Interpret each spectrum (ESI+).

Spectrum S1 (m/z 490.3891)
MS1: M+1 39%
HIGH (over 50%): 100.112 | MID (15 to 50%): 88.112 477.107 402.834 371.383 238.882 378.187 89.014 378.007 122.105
Best ion formula, uncertain: C30H52NO4+. Some main peaks are unassigned, so the spectrum may be mixed. Observed at 10.9 min. Collision energy 21.

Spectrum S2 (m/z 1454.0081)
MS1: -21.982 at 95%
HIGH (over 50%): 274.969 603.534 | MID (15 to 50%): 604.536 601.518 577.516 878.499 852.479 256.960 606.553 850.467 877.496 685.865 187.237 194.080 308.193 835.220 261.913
Ion formula C79H148NaO17P2+; adduct and structure open. This ion alone may not settle the call. Some main peaks are unassigned, so the spectrum may be mixed. Observed at 10.9 min. Collision energy 21.

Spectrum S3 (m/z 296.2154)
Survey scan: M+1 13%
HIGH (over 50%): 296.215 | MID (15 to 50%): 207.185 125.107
Tentative formulas, best first: C16H30N3S+ (78% of fragment height). Under C16H30N3S+: fragment formulas: 207.185 C13H23N2+, 125.107 C7H13N2+. Observed at 10.8 min. Collision energy 21.

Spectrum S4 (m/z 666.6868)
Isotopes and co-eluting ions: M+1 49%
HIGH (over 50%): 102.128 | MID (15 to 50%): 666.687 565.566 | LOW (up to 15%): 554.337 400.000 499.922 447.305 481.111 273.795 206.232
Tentative formulas, best first: C42H88N3O2+ (49% of fragment height). Observed at 10.8 min. Collision energy 21.

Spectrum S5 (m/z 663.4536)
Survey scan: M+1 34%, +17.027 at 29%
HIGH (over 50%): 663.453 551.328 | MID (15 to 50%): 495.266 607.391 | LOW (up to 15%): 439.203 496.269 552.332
Likely Tris(2,4-di-tert-butylphenyl)phosphate, CC(C)(C)c1ccc(OP(=O)(Oc2ccc(C(C)(C)C)cc2C(C)(C)C)Oc2ccc(C(C)(C)C)cc2C(C)(C)C)c(C(C)(C)C)c1 (C42H63O4P, [M+H]+). Likely class: Organic phosphoric acids and derivatives. Observed at 10.9 min. Collision energy 21.
Candidates for C42H63O4P [M+H]+, with the chance of each: Tris(2,4-di-tert-butylphenyl)phosphate, CC(C)(C)c1ccc(OP(=O)(Oc2ccc(C(C)(C)C)cc2C(C)(C)C)Oc2ccc(C(C)(C)C)cc2C(C)(C)C)c(C(C)(C)C)c1: 0.81 | other: 0.19
Annotated peaks: 663.453: precursor | 607.391: C38H56O4P+ | 551.328: C34H48O4P+ | 495.266: C30H40O4P+ | 439.203: C26H32O4P+

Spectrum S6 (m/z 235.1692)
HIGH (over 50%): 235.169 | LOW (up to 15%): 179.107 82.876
Ion formula C15H23O2+; adduct and structure open. This scan alone may not settle the call. Observed at 10.8 min. Collision energy 21.
Annotated peaks: 235.169: precursor | 179.107: C11H15O2+

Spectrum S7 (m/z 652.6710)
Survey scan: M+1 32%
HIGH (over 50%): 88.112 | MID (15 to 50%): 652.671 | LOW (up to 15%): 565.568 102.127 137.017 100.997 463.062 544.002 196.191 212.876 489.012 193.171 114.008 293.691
Tentative formulas, best first: C41H86N3O2+ (38% of fragment height). Observed at 10.9 min. Collision energy 21.

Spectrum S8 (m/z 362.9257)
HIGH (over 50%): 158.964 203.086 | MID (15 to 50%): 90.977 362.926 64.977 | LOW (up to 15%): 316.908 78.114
Likely salt cluster ion: C5H5O10Na6+. Observed at 10.8 min. Collision energy 21.

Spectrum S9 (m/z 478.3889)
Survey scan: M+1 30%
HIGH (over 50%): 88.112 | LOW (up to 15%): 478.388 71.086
Best ion formula, uncertain: C29H52NO4+. Observed at 10.9 min. Collision energy 21.
Annotated peaks: 478.388: precursor | 88.112: C5H14N+ | 71.086: C5H11+

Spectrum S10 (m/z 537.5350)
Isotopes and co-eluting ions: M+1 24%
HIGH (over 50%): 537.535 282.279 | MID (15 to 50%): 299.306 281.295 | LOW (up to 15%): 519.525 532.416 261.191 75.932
[M+H]+ of C34H68N2O2; probably N-[2-(hexadecanoylamino)ethyl]hexadecanamide, CCCCCCCCCCCCCCCC(=O)NCCNC(=O)CCCCCCCCCCCCCCC or a near isomer. Likely class: Fatty Acyls. Observed at 10.8 min. Collision energy 21.
Candidates for C34H68N2O2 [M+H]+, with the chance of each: N-[2-(hexadecanoylamino)ethyl]hexadecanamide, CCCCCCCCCCCCCCCC(=O)NCCNC(=O)CCCCCCCCCCCCCCC: 0.72 | 2-hexyl-N-[2-(2-hexyldecanoylamino)ethyl]decanamide, CCCCCCCCC(CCCCCC)C(=O)NCCNC(=O)C(CCCCCC)CCCCCCCC: 0.04 | other: 0.24
Annotated peaks: 537.535: precursor | 519.525: C34H67N2O+ | 299.306: C18H39N2O+ | 282.279: C18H36NO+ | 281.295: C18H37N2+

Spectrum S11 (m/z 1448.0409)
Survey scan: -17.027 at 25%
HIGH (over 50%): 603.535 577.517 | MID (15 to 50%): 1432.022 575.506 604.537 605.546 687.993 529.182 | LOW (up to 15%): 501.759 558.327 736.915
Ion formula C79H150NO17P2+; adduct and structure open. What was isolated is the M+1 isotope of that ion. Observed at 10.8 min. Collision energy 21.

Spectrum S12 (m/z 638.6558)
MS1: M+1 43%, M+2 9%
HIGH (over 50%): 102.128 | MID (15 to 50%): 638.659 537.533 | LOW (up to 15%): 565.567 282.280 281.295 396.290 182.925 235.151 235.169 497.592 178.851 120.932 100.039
Tentative formulas, best first: C40H84N3O2+ (50% of fragment height). Under C40H84N3O2+: assigned ions: 565.567 C36H73N2O2+, 281.295 C18H37N2+, 235.169 C15H23O2+, 102.128 C6H16N+, 100.039 C4H6NO2+. Observed at 10.9 min. Collision energy 21.

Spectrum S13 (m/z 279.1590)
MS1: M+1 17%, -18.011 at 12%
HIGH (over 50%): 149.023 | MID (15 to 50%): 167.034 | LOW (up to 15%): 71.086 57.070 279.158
[M+H]+ of C16H22O4; best candidate, uncertain: MEHP, CCCCC(CC)COC(=O)c1ccccc1C(=O)O. Observed at 10.9 min. Collision energy 21.
Candidates for C16H22O4 [M+H]+, with the chance of each: MEHP, CCCCC(CC)COC(=O)c1ccccc1C(=O)O: 0.67 | Octyl hydrogen phthalate, CCCCCCCCOC(=O)c1ccccc1C(=O)O: 0.04 | other: 0.29
Annotated peaks: 279.158: precursor | 167.034: C8H7O4+ | 149.023: C8H5O3+ | 71.086: C5H11+ | 57.070: C4H9+

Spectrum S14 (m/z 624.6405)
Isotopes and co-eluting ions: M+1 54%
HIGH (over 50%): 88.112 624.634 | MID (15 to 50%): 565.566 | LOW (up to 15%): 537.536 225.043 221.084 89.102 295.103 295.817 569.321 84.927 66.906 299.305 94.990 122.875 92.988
Precursor loses C3H9N to 565.566. Tentative formulas, best first: C39H82N3O2+ (47% of fragment height). Observed at 10.8 min. Collision energy 21.

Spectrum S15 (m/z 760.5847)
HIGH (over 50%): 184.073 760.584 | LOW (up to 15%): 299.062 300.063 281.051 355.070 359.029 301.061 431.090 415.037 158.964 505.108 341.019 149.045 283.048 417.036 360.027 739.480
Likely the lipid PC 34:1 (C42H82NO8P, [M+H]+). The spectrum may be mixed. Observed at 10.8 min. Collision energy 21.
Annotated peaks: 760.584: precursor | 184.073: C5H15NO4P+ | 149.045: C5H9O5+

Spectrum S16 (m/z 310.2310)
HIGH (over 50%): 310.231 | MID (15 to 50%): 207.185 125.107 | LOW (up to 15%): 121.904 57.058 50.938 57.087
[M+H]+ of C17H31N3S; best candidate, uncertain: N,N'-dicyclohexylthiomorpholine-4-carboximidamide, C1CCC(N=C(NC2CCCCC2)N2CCSCC2)CC1. This scan alone may not settle the call. Observed at 10.8 min. Collision energy 21.
Candidates for C17H31N3S [M+H]+, with the chance of each: N,N'-dicyclohexylthiomorpholine-4-carboximidamide, C1CCC(N=C(NC2CCCCC2)N2CCSCC2)CC1: 0.52 | other: 0.48
Annotated peaks: 310.231: precursor | 207.185: C13H23N2+ | 125.107: C7H13N2+

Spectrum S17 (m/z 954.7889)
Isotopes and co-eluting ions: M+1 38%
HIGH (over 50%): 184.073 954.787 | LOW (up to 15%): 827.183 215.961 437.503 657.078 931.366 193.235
Likely formula C56H108NO8P ([M+H]+, ion C56H109NO8P+). Observed at 10.9 min. Collision energy 21.
Annotated peaks: 954.787: precursor | 184.073: C5H15NO4P+

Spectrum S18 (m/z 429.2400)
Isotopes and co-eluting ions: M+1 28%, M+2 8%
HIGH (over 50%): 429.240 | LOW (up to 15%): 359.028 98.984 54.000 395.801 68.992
Likely siloxane background ion. This scan alone may not settle the call. Observed at 10.8 min. Collision energy 21.

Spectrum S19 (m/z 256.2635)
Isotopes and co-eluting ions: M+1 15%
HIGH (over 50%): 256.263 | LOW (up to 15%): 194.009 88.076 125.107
Ion formula C16H34NO+; adduct and structure open. Possibly formed in the source. Observed at 10.8 min. Collision energy 21.

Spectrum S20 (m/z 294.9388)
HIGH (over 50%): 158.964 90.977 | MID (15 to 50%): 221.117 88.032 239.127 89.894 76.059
Likely salt cluster ion: C4O4F6Na3+. Observed at 10.8 min. Collision energy 21.

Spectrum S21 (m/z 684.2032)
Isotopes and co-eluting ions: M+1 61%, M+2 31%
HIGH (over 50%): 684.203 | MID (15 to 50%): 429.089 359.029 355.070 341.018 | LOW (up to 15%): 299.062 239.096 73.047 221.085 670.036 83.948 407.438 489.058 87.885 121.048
Likely siloxane background ion. Observed at 10.7 min. Collision energy 21.

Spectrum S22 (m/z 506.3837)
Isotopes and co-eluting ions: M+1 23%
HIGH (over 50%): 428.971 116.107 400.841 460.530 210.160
Best ion formula, uncertain: C30H52NO5+. This scan alone may not settle the call. Some main peaks are unassigned, so the spectrum may be mixed. Observed at 10.8 min. Collision energy 21.

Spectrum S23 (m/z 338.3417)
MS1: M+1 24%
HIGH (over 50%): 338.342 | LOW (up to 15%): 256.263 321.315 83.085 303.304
Likely formula C22H43NO ([M+H]+, ion C22H44NO+). Observed at 10.9 min. Collision energy 21.
Candidates for C22H43NO [M+H]+, with the chance of each: N-cyclohexylhexadecanamide, CCCCCCCCCCCCCCCC(=O)NC1CCCCC1: 0.11 | other: 0.89
Annotated peaks: 338.342: precursor | 321.315: C22H41O+ | 256.263: C16H34NO+ | 83.085: C6H11+

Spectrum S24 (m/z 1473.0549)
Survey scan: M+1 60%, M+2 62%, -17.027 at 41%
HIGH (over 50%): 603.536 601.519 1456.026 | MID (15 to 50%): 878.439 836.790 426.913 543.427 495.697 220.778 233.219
Best ion formula, uncertain: C81H152NO17P2+. This scan alone may not settle the call. Observed at 10.8 min. Collision energy 21.

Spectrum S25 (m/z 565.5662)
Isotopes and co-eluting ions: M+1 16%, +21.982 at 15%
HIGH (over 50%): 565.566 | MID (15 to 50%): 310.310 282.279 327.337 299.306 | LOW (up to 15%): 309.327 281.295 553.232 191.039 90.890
[M+H]+ of C36H72N2O2; probably N-[2-(hexadecanoylamino)ethyl]octadecanamide, CCCCCCCCCCCCCCCCCC(=O)NCCNC(=O)CCCCCCCCCCCCCCC or a near isomer. Observed at 10.8 min. Collision energy 21.
Candidates for C36H72N2O2 [M+H]+, with the chance of each: N-[2-(hexadecanoylamino)ethyl]octadecanamide, CCCCCCCCCCCCCCCCCC(=O)NCCNC(=O)CCCCCCCCCCCCCCC: 0.73 | other: 0.27
Annotated peaks: 565.566: precursor | 327.337: C20H43N2O+ | 310.310: C20H40NO+ | 309.327: C20H41N2+ | 299.306: C18H39N2O+ | 282.279: C18H36NO+ | 281.295: C18H37N2+

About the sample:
Sample origin: Homo sapiens; human cytomegalovirus
Mass spectrometer: Thermo Orbitrap Exploris 240
Time: 72 hours post infection
Method: positive mode, reversed phase C18
Strain: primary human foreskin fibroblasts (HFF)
Material: cultured primary fibroblast cells
Treatment: HCMV infection with phosphonoacetic acid
Dose: 100 ug/mL
Dataset: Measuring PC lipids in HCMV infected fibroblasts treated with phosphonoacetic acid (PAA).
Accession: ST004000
